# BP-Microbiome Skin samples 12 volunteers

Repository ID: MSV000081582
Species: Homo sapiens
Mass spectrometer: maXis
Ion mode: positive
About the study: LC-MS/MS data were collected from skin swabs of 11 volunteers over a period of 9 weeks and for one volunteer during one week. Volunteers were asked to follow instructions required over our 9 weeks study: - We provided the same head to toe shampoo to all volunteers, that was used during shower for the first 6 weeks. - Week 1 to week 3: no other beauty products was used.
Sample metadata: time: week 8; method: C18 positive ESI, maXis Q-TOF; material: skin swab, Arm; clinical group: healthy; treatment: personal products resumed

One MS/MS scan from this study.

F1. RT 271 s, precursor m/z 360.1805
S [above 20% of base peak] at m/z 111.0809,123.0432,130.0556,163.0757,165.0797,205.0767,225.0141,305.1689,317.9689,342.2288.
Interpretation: Best ion formula, uncertain: C20H26NO5+. Some main peaks are unassigned, so the spectrum may be mixed.
